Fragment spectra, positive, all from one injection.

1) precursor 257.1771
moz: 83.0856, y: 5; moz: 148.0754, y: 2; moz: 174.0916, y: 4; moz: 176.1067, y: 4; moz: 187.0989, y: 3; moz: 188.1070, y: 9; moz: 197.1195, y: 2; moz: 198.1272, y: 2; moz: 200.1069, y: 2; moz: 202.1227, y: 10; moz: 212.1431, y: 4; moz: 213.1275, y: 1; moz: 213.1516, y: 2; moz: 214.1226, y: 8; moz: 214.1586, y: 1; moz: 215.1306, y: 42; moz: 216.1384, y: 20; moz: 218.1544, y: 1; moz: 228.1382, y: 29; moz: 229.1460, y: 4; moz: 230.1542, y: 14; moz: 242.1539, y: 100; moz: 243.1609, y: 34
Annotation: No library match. Formula: undetermined. Losses from the precursor: C3H6 to 215.1306. Small ions: 83.0856 C6H11+. Elutes at 6.8 min.

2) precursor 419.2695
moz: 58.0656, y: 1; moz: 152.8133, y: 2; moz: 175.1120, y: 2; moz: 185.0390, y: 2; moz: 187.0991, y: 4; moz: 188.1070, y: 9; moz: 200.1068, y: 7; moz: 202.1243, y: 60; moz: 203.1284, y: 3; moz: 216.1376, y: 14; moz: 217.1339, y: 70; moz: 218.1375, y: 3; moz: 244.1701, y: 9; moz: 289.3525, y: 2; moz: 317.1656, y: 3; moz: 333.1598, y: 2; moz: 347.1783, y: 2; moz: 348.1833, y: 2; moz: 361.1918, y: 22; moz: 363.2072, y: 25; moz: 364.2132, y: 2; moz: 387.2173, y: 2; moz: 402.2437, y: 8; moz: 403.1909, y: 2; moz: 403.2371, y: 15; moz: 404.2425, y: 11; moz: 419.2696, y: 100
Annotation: Tentative composition C27H35N2O2+. Confidence 0.66. Elutes at 8.3 min.
Peak assignments: 188.1070: C12H14NO+ | 200.1068: C13H14NO+ | 216.1376: C14H18NO+ | 217.1339: C13H17N2O+ | 244.1701: C16H22NO+ | 361.1918: C23H25N2O2+ loss of C4H10 | 363.2072: C23H27N2O2+ loss of C4H8 | 402.2437: C27H32NO2+ loss of NH3 | 403.2371: C26H31N2O2+ loss of CH4 | 419.2696: C27H35N2O2+ precursor

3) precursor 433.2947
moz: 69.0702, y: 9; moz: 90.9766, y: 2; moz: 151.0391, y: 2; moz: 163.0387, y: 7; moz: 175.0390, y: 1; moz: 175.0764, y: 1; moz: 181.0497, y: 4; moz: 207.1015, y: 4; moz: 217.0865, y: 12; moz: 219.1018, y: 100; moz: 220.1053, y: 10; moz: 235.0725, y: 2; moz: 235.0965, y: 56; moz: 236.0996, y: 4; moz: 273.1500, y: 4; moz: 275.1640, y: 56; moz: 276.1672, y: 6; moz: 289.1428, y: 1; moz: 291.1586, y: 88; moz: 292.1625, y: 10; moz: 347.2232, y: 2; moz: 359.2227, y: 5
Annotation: Tentative composition C26H41O5+. Confidence 0.67. Elutes at 7.6 min.
Peak assignments: 69.0702: C5H9+ | 163.0387: C9H7O3+ | 181.0497: C9H9O4+ | 207.1015: C12H15O3+ | 217.0865: C13H13O3+ | 219.1018: C13H15O3+ | 235.0965: C13H15O4+ | 275.1640: C17H23O3+ | 291.1586: C17H23O4+ | 359.2227: C22H31O4+ loss of C4H10O

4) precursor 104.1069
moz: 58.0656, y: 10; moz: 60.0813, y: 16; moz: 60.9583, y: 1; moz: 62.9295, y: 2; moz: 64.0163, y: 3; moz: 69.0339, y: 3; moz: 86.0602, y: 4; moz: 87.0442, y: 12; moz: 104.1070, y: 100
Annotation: Likely Choline, C[N+](C)(C)CCO or a close isomer (C5H14NO, [M]+). Confidence 0.81. Elutes at 8.0 min.
Chance of each structure for C5H14NO [M]+: Choline, C[N+](C)(C)CCO: 0.48 | something else: 0.52
Peak assignments: 58.0656: C3H8N+ loss of C2H6O | 60.0813: C3H10N+ loss of C2H4O | 104.1070: C5H14NO+ precursor

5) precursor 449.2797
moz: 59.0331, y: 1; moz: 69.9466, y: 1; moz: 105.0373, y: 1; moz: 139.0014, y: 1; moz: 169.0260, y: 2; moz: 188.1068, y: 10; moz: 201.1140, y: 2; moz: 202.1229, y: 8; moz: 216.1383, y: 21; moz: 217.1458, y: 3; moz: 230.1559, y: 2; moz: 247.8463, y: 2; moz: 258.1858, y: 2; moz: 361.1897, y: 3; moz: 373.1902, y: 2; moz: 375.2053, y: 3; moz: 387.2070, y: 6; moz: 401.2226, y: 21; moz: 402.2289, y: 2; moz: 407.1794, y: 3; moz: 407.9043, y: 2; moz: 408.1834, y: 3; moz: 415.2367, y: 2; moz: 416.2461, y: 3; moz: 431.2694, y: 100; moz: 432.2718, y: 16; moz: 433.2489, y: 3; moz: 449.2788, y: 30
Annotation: Ion formula C28H37N2O3+; adduct and structure open. A better scan would help confirm this. Confidence 0.97. Elutes at 7.4 min.
Peak assignments: 188.1068: C12H14NO+ | 202.1229: C13H16NO+ | 216.1383: C14H18NO+ | 387.2070: C25H27N2O2+ loss of C3H10O | 401.2226: C26H29N2O2+ loss of C2H8O | 431.2694: C28H35N2O2+ loss of H2O | 449.2788: C28H37N2O3+ precursor

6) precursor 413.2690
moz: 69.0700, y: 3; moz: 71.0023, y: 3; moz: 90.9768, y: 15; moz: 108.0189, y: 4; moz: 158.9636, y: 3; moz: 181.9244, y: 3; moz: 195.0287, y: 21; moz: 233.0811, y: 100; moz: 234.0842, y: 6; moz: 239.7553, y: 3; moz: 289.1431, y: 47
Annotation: Tentative composition C26H37O4+. Confidence 0.83. Elutes at 8.1 min.
Peak assignments: 233.0811: C13H13O4+ | 289.1431: C17H21O4+

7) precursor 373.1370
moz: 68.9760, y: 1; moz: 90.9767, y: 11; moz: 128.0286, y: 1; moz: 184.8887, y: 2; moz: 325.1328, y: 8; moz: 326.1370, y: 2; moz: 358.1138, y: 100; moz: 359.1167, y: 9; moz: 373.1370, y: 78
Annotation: Tentative composition C23H21N2OS+. Confidence 0.57. Elutes at 7.7 min.
Chance of each structure for C23H20N2OS [M+H]+: CSc1cc2c(c3c1CCc1ccccc1-3)c(=O)n(-c1ccccc1)n2C: 0.17 | something else: 0.83
Peak assignments: 325.1328: C22H17N2O+ loss of CH4S | 358.1138: C22H18N2OS+• | 373.1370: C23H21N2OS+ precursor

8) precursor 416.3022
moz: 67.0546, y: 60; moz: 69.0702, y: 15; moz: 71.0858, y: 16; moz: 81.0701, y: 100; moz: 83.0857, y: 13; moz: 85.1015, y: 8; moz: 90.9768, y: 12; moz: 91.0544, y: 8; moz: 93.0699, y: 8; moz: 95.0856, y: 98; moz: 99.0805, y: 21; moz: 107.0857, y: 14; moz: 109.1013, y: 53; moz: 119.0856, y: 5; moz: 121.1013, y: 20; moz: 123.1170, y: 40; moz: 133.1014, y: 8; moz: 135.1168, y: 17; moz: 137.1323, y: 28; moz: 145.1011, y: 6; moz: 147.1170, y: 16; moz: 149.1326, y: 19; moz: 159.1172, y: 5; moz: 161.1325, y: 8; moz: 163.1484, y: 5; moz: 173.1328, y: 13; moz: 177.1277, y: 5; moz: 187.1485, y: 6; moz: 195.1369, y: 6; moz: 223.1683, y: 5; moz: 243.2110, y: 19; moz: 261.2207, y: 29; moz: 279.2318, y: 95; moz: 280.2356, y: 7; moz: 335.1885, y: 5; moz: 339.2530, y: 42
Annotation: Likely formula C22H38O6 ([M+NH4]+, ion C22H42NO6+). Another ion of the same compound would help confirm this. Confidence 0.80. Elutes at 6.7 min.
Peak assignments: 67.0546: C5H7+ | 69.0702: C5H9+ | 71.0858: C5H11+ | 81.0701: C6H9+ | 83.0857: C6H11+ | 85.1015: C6H13+ | 91.0544: C7H7+ | 93.0699: C7H9+ | 95.0856: C7H11+ | 99.0805: C6H11O+ | 107.0857: C8H11+ | 109.1013: C8H13+ | 119.0856: C9H11+ | 121.1013: C9H13+ | 123.1170: C9H15+ | 133.1014: C10H13+ | 135.1168: C10H15+ | 137.1323: C10H17+ | 145.1011: C11H13+ | 147.1170: C11H15+ | 149.1326: C11H17+ | 159.1172: C12H15+ | 161.1325: C12H17+ | 163.1484: C12H19+ | 173.1328: C13H17+ | 177.1277: C12H17O+ | 187.1485: C14H19+ | 223.1683: C14H23O2+ | 279.2318: C18H31O2+ | 339.2530: C20H35O4+ loss of C2H7NO2

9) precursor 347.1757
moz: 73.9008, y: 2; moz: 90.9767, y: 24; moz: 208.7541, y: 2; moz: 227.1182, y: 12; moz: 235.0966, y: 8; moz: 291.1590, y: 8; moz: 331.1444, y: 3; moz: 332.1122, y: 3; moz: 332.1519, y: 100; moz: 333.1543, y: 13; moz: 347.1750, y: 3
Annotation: Tentative composition C22H23N2O2+. Confidence 0.66. Elutes at 8.2 min.
Peak assignments: 227.1182: C14H15N2O+ | 332.1519: C21H20N2O2+• | 347.1750: C22H23N2O2+ precursor

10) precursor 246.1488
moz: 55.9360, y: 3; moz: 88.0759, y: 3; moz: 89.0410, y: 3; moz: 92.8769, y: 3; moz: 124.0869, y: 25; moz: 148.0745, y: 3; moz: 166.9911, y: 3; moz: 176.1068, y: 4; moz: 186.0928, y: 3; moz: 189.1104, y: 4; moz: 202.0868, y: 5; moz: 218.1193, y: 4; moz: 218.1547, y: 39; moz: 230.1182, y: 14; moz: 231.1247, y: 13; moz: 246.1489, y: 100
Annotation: Tentative composition C15H20NO2+. Confidence 0.86. Elutes at 6.9 min.
Peak assignments: 88.0759: C4H10NO+ | 176.1068: C11H14NO+ loss of C4H6O | 202.0868: C12H12NO2+ loss of C3H8 | 218.1547: C14H20NO+ loss of CO | 230.1182: C14H16NO2+ loss of CH4 | 231.1247: C14H17NO2+• | 246.1489: C15H20NO2+ precursor

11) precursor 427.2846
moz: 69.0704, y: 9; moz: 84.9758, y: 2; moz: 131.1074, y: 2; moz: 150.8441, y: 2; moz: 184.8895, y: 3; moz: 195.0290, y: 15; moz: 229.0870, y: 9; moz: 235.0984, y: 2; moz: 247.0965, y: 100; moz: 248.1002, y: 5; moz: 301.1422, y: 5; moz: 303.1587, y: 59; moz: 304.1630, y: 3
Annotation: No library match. Ranked ion formulas (unconfirmed): C27H39O4+ (66% of fragment height). Assuming C27H39O4+: fragment formulas: 303.1587 C18H23O4+, 301.1422 C18H21O4+, 247.0965 C14H15O4+, 229.0870 C14H13O3+, 69.0704 C5H9+. Elutes at 8.4 min.

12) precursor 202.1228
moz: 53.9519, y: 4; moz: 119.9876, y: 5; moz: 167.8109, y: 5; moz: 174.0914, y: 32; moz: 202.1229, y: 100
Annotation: Likely formula C13H15NO ([M+H]+, ion C13H16NO+). Confidence 0.88. Elutes at 8.4 min.
Chance of each structure for C13H15NO [M+H]+: 6-ethoxy-2,4-dimethylquinoline, CCOc1ccc2nc(C)cc(C)c2c1: 0.27 | 3-ethoxy-1,8-dimethylisoquinoline, CCOc1cc2cccc(C)c2c(C)n1: 0.05 | 2-ethoxy-4,8-dimethylquinoline, CCOc1cc(C)c2cccc(C)c2n1: 0.05 | something else: 0.63
Peak assignments: 174.0914: C11H12NO+ loss of C2H4 | 202.1229: C13H16NO+ precursor

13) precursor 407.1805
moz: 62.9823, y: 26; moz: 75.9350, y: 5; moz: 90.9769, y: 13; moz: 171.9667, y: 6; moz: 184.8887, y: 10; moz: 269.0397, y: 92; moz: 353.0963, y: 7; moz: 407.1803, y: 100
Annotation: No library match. Ranked ion formulas (unconfirmed): C32H23+ (33% of fragment height). Elutes at 8.2 min.

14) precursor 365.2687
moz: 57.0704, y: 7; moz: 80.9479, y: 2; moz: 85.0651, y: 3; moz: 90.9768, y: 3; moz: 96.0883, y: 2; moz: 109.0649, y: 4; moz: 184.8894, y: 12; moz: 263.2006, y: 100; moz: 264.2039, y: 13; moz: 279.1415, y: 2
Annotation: Likely formula C22H36O4 ([M+H]+, ion C22H37O4+). Confidence 0.75. Elutes at 7.5 min.
Peak assignments: 57.0704: C4H9+ | 109.0649: C7H9O+ | 263.2006: C17H27O2+

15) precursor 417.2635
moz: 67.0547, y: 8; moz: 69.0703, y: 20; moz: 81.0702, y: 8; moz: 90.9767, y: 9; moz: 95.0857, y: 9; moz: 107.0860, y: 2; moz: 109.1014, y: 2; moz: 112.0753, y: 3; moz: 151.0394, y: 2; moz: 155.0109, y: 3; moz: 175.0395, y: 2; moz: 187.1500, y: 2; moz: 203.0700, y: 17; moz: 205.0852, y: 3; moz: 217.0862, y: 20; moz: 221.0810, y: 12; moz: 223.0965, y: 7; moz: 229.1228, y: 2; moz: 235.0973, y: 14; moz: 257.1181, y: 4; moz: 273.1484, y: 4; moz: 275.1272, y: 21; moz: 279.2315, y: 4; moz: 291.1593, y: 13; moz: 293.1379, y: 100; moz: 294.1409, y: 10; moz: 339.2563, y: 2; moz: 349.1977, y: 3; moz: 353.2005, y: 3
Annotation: Tentatively Colupox a, CC(C)=CCC1(CC=C(C)C)C(=O)C(C(=O)C(C)C)=C2OC(C(C)(C)O)CC2=C1O or a related isomer (C25H36O5, [M+H]+). Confidence 0.50. Elutes at 6.9 min.
Chance of each structure for C25H36O5 [M+H]+: Colupox a, CC(C)=CCC1(CC=C(C)C)C(=O)C(C(=O)C(C)C)=C2OC(C(C)(C)O)CC2=C1O: 0.32 | CC(C)=CCC1=C2OC(C(C)(C)O)CC2(CC=C(C)C)C(=O)C(C(=O)C(C)C)=C1O: 0.07 | Colupox b, CC(C)=CCC12CC(C(C)C)OC1=C(CC1OC1(C)C)C(O)=C(C(=O)C(C)C)C2=O: 0.03 | something else: 0.58
Peak assignments: 67.0547: C5H7+ | 69.0703: C5H9+ | 81.0702: C6H9+ | 95.0857: C7H11+ | 203.0700: C12H11O3+ | 217.0862: C13H13O3+ | 221.0810: C12H13O4+ | 223.0965: C12H15O4+ | 235.0973: C13H15O4+ | 257.1181: C16H17O3+ | 273.1484: C17H21O3+ | 275.1272: C16H19O4+ | 279.2315: C18H31O2+ | 291.1593: C17H23O4+ | 293.1379: C16H21O5+
